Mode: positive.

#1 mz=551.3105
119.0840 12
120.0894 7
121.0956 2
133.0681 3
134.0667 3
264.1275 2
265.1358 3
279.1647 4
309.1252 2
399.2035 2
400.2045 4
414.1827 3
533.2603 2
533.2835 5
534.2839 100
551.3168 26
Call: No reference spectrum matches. Formula: undetermined. Mass differences fit NH3 to 534.2839. Elutes at 131 s.

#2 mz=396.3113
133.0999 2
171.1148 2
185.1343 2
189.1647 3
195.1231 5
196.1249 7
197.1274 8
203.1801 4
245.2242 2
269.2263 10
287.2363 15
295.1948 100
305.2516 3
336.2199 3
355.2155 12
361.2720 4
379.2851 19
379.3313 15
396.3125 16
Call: Ion formula C23H42NO4+; adduct and structure open. Much of the strong signal is not assigned to this ion. Elutes at 132 s.

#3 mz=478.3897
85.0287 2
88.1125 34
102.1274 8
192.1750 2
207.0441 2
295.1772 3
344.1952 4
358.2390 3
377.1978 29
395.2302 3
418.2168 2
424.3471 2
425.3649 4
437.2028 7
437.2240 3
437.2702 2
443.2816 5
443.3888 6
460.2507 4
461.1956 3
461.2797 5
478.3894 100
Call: Ion formula probably C29H52NO4+. Elutes at 132 s.

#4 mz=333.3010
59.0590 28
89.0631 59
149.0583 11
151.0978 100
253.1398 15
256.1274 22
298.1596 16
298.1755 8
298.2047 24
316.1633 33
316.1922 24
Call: Ion formula C19H41O4+; adduct and structure open. A better scan would help confirm this. Elutes at 134 s.

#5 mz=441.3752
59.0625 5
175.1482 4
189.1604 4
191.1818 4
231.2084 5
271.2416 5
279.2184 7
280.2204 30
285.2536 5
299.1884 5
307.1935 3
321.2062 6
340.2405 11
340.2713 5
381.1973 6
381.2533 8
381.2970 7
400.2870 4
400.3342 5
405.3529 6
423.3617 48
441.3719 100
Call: Ion formula probably C30H49O2+. Elutes at 138 s.
Peak assignments: 175.1482 = C13H19+; 271.2416 = C20H31+; 405.3529 = C30H45+ (2 H2O lost); 423.3617 = C30H47O+ (H2O lost); 441.3719 = C30H49O2+ precursor

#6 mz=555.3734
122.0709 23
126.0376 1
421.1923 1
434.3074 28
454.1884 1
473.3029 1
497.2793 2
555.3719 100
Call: Ion formula probably C32H51N4O2S+. Class: Diazines. Elutes at 138 s.
Peak assignments: 122.0709 = C6H8N3+; 126.0376 = C6H8NS+; 555.3719 = C32H51N4O2S+ precursor
Ranked candidates for C32H51N4O2S [M]+: 11% CCCCCC=CCC=CCCCCCCCCCC(=O)OCCc1sc[n+](Cc2cnc(C)nc2N)c1C (in silico); 4% CCCCCC=CCC=CCCCCCCCCCC(=O)Nc1nc(C)ncc1C[n+]1csc(CCO)c1C (in silico); 85% other

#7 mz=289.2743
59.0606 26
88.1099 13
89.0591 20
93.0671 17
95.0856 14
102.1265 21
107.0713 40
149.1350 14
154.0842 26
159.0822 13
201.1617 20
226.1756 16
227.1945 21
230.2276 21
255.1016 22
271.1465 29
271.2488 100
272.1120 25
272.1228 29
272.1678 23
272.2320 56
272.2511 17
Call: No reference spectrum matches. Formula: undetermined. Fragments with one fitting formula: 89.0591 C4H9O2+, 59.0606 C2H7N2+. Possible markers: 89.0591 (polyethylene glycol unit). Elutes at 142 s.

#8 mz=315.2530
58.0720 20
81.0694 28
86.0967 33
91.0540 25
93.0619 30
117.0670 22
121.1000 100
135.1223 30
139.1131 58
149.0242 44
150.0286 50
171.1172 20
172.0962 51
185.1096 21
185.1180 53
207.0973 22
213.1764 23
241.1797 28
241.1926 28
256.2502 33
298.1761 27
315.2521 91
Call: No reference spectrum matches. Formula: undetermined. Fragments with one fitting formula: 91.0540 C7H7+, 86.0967 C5H12N+, 81.0694 C6H9+. Possible markers: 91.0540 (benzyl or tropylium), 86.0967 (leucine or isoleucine immonium). Elutes at 144 s.

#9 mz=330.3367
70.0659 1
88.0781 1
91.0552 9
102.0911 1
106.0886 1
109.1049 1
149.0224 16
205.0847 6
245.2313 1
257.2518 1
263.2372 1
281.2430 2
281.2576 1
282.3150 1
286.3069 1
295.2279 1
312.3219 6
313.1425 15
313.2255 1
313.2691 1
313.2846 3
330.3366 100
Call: Ion formula probably C20H44NO2+. Elutes at 144 s.

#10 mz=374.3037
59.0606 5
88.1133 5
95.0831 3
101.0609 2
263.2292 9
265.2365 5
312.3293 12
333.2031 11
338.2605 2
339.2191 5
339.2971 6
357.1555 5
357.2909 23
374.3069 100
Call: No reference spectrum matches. Formula: undetermined. Fragments with one fitting formula: 101.0609 C5H9O2+, 88.1133 C5H14N+, 59.0606 C2H7N2+. Elutes at 145 s.

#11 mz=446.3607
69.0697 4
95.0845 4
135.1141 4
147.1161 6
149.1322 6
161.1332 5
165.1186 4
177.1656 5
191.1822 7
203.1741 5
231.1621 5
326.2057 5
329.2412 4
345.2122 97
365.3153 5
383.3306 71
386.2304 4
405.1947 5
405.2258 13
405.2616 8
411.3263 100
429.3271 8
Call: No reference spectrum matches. Formula: undetermined. Mass differences fit H2O + NH3 to 411.3263. Fragments with one fitting formula: 161.1332 C12H17+, 149.1322 C11H17+. Elutes at 145 s.

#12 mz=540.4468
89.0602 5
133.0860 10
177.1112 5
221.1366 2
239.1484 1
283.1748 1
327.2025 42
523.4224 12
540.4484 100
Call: Ion C28H62NO8+, likely [M+NH4]+ of C28H58O8; structure open. Elutes at 146 s.
Peak assignments: 327.2025 = C14H31O8+; 523.4224 = C28H59O8+ (NH3 lost); 540.4484 = C28H62NO8+ precursor
Ranked candidates for C28H58O8 [M+NH4]+: 26% CCCCCCCCCCCCCCOCCOCCOCCOCCOCCOCCOCCO; 6% CCCCCCCCCCCCC(C)OCCOCCOCCOCCOCCOCCOCCO (in silico); 68% other

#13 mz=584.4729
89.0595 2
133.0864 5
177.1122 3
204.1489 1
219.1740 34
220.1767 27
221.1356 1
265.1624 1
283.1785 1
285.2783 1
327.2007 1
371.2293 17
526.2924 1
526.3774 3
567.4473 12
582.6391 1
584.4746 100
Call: [M+NH4]+ of C30H62O9; probably CCCCCCCCCCCCCCOCCOCCOCCOCCOCCOCCOCCOCCO or a near isomer. Class: Organooxygen compounds. Elutes at 146 s.
Peak assignments: 89.0595 = C4H9O2+; 133.0864 = C6H13O3+; 177.1122 = C8H17O4+; 219.1740 = C15H23O+; 371.2293 = C16H35O9+; 567.4473 = C30H63O9+ (NH3 lost); 584.4746 = C30H66NO9+ precursor
Ranked candidates for C30H62O9 [M+NH4]+: 73% CCCCCCCCCCCCCCOCCOCCOCCOCCOCCOCCOCCOCCO; 27% other

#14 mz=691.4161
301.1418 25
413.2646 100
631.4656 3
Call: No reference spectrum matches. Tentative formulas, best first: C35H64O11P+ (score 0.10, explains 85%). Elutes at 146 s.

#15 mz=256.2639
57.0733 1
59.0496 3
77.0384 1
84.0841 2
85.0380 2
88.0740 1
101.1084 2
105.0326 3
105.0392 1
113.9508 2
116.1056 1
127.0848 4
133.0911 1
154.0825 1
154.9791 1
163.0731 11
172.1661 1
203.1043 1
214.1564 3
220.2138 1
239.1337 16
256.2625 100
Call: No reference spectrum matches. Formula: undetermined. Fragments with one fitting formula: 59.0496 C3H7O+. Elutes at 147 s.

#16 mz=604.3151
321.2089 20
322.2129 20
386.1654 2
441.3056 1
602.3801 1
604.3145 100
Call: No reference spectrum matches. Tentative formulas, best first: C29H50NO10S+ (score 0.09, explains 92%). Elutes at 151 s.

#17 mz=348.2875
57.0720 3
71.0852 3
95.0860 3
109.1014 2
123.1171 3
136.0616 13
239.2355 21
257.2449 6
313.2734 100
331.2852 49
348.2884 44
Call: Ion formula probably C20H39NNaO2+. This ion alone may not settle the call. Elutes at 152 s.
Peak assignments: 239.2355 = C16H31O+; 348.2884 = C20H39NNaO2+ precursor

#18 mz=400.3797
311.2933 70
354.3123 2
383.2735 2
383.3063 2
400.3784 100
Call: Ion formula probably C24H50NO3+. Elutes at 152 s.
Peak assignments: 311.2933 = C20H39O2+ (C4H11NO lost); 400.3784 = C24H50NO3+ precursor
Ranked candidates for C24H50NO3 [M]+: 14% 2-hydroxyethyl-dimethyl-(2-octadecanoyloxyethyl)azanium, CCCCCCCCCCCCCCCCCC(=O)OCC[N+](C)(C)CCO; 86% other

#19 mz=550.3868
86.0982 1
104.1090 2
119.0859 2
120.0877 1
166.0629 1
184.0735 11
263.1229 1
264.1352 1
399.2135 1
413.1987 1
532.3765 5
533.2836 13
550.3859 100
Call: Ion formula C28H57NO7P+; adduct and structure open. Elutes at 153 s.
Peak assignments: 119.0859 = C9H11+; 166.0629 = C5H13NO3P+; 184.0735 = C5H15NO4P+; 264.1352 = C11H23NO4P+; 532.3765 = C28H55NO6P+ (H2O lost); 550.3859 = C28H57NO7P+ precursor

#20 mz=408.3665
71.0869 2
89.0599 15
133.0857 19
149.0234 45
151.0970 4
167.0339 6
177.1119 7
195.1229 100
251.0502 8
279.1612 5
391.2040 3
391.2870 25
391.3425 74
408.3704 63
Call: Tentatively 2-[2-[2-(2-tetradecoxyethoxy)ethoxy]ethoxy]ethanol, CCCCCCCCCCCCCCOCCOCCOCCOCCO or a related isomer (C22H46O5, [M+NH4]+). Class: Organooxygen compounds. Elutes at 155 s.
Peak assignments: 151.0970 = C6H15O4+; 195.1229 = C8H19O5+; 391.3425 = C22H47O5+ (NH3 lost); 408.3704 = C22H50NO5+ precursor
Ranked candidates for C22H46O5 [M+NH4]+: 62% 2-[2-[2-(2-tetradecoxyethoxy)ethoxy]ethoxy]ethanol, CCCCCCCCCCCCCCOCCOCCOCCOCCO; 38% other

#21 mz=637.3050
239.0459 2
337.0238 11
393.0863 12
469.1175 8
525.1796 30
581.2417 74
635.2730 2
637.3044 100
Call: Ion formula probably C33H51O8P2+. This ion alone may not settle the call. Elutes at 160 s.
Peak assignments: 393.0863 = C15H23O8P2+; 469.1175 = C21H27O8P2+; 525.1796 = C25H35O8P2+; 581.2417 = C29H43O8P2+ (C4H8 lost); 637.3044 = C33H51O8P2+ precursor

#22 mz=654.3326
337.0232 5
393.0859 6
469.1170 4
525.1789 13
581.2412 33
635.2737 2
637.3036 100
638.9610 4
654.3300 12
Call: [M+NH4]+ of C33H50O8P2; best candidate, uncertain: CC(C)(C)c1ccc(OP2(=O)OCC3(CO2)COP(=O)(Oc2ccc(C(C)(C)C)cc2C(C)(C)C)OC3)c(C(C)(C)C)c1. Elutes at 160 s.
Peak assignments: 337.0232 = C11H15O8P2+; 393.0859 = C15H23O8P2+; 469.1170 = C21H27O8P2+; 525.1789 = C25H35O8P2+; 581.2412 = C29H43O8P2+ (C4H11N lost); 637.3036 = C33H51O8P2+ (NH3 lost); 654.3300 = C33H54NO8P2+ precursor
Ranked candidates for C33H50O8P2 [M+NH4]+: 63% CC(C)(C)c1ccc(OP2(=O)OCC3(CO2)COP(=O)(Oc2ccc(C(C)(C)C)cc2C(C)(C)C)OC3)c(C(C)(C)C)c1; 37% other

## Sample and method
Organism: Homo sapiens
Genotype: non-targeting shRNA control
Strain: HuH-7_Lok
Dose: 200 µM oleate for 24 h
Material: HuH-7_Lok liver cell line cells
Medium: delipidated serum DMEM
Treatment: BSA-oleate
Dataset: Metabolomics Workbench ST000679 - GNPS - Functional genomics study on Non Alcoholic fatty liver disease (NAFLD) - part II
Accession: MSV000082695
